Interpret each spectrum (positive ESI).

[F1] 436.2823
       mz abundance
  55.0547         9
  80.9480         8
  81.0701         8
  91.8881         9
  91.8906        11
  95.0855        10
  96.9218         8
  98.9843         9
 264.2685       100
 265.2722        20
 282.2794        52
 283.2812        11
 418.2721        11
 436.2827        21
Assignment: Losses from the precursor: H2O to 418.2721. Ranked ion formulas (unconfirmed): C21H43NO6P+ 0.80. The first would be C21H42NO6P as [M+H]+. If C21H43NO6P+: assigned ions: 418.2721 C21H41NO5P+, 282.2794 C18H36NO+, 264.2685 C18H34N+, 98.9843 H4O4P+, 95.0855 C7H11+, 81.0701 C6H9+, 55.0547 C4H7+. Observed at 301 s.

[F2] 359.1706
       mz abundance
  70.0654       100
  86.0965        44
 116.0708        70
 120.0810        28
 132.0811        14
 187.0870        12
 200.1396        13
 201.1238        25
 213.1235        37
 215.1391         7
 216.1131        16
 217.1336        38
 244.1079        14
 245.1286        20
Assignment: Fragments with one fitting formula: 132.0811 C9H10N+, 120.0810 C8H10N+, 116.0708 C5H10NO2+, 86.0965 C5H12N+, 70.0654 C4H8N+. Observed at 151 s.

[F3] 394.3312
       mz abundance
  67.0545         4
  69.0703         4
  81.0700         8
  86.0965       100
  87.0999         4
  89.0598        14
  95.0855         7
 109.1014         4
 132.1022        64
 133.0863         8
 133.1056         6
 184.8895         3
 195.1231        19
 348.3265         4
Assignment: Tentatively the lipid FA 18:2 amide of leucine (C24H43NO3, [M+H]+). Observed at 399 s.
Assigned peaks: 69.0703 = C5H9+ | 81.0700 = C6H9+ | 86.0965 = C5H12N+ | 95.0855 = C7H11+ | 132.1022 = C6H14NO2+

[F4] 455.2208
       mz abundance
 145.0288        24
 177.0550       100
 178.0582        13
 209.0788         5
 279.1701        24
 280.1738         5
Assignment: Ranked ion formulas (unconfirmed): C22H35N2O6S+ 0.34. Observed at 211 s.

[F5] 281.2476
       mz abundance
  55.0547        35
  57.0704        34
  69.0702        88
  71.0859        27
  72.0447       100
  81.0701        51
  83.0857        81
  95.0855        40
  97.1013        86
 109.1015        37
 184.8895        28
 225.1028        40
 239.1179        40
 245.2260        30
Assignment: Ion formula C18H33O2+; adduct and structure open. Observed at 401 s.
Assigned peaks: 55.0547 = C4H7+ | 57.0704 = C4H9+ | 69.0702 = C5H9+ | 71.0859 = C5H11+ | 81.0701 = C6H9+ | 83.0857 = C6H11+ | 95.0855 = C7H11+ | 97.1013 = C7H13+ | 109.1015 = C8H13+ | 245.2260 = C18H29+ loss of 2 H2O

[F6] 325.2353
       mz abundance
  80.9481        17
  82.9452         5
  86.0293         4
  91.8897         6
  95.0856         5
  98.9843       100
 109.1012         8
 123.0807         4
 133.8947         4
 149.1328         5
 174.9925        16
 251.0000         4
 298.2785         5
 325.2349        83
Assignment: Fragments with one fitting formula: 109.1012 C8H13+. Observed at 276 s.

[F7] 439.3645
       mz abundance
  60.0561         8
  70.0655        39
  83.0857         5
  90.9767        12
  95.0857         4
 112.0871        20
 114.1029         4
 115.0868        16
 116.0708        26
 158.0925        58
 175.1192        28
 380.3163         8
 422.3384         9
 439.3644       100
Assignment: Tentatively the lipid FA 18:1 amide of arginine (C24H46N4O3, [M+H]+). Observed at 305 s.
Assigned peaks: 70.0655 = C4H8N+ | 83.0857 = C6H11+ | 95.0857 = C7H11+ | 112.0871 = C5H10N3+ | 114.1029 = C5H12N3+ | 115.0868 = C5H11N2O+ | 116.0708 = C5H10NO2+ | 158.0925 = C6H12N3O2+ | 175.1192 = C6H15N4O2+ | 380.3163 = C23H42NO3+ loss of CH5N3 | 422.3384 = C24H44N3O3+ loss of NH3 | 439.3644 = C24H47N4O3+ (precursor)

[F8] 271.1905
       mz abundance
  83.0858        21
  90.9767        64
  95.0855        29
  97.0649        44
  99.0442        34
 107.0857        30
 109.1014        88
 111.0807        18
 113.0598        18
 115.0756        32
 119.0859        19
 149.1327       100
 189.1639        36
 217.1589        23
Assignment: C15H27O4+; most likely C15H26O4 as [M+H]+. No structure assigned. Observed at 236 s.
Assigned peaks: 83.0858 = C6H11+ | 95.0855 = C7H11+ | 97.0649 = C6H9O+ | 99.0442 = C5H7O2+ | 107.0857 = C8H11+ | 109.1014 = C8H13+ | 111.0807 = C7H11O+ | 113.0598 = C6H9O2+ | 115.0756 = C6H11O2+ | 119.0859 = C9H11+ | 149.1327 = C11H17+ | 189.1639 = C14H21+ loss of CH6O4 | 217.1589 = C15H21O+ loss of 3 H2O

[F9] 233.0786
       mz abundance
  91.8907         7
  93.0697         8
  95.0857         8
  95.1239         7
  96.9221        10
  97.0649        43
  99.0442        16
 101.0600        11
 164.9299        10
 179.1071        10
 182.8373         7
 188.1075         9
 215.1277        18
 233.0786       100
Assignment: Fragments with one fitting formula: 101.0600 C5H9O2+, 99.0442 C5H7O2+, 97.0649 C6H9O+, 95.0857 C7H11+, 93.0697 C7H9+. Observed at 192 s.

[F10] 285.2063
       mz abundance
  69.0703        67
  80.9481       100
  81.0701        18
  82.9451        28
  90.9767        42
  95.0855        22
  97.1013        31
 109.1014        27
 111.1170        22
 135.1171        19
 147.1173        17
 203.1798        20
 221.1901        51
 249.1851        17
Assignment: Ion formula C16H29O4+; adduct and structure open. Observed at 274 s.
Assigned peaks: 69.0703 = C5H9+ | 81.0701 = C6H9+ | 95.0855 = C7H11+ | 97.1013 = C7H13+ | 109.1014 = C8H13+ | 111.1170 = C8H15+ | 135.1171 = C10H15+ | 147.1173 = C11H15+ | 203.1798 = C15H23+ loss of CH6O4 | 221.1901 = C15H25O+ loss of CH2O2 + H2O | 249.1851 = C16H25O2+ loss of 2 H2O

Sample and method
Sample origin: Mus musculus
MS platform: Q Exactive
Material: feces
Treatment: mono-colonized with Fusobacterium mortiforum
Data set: Mono-Colonized GF Reporter Mice
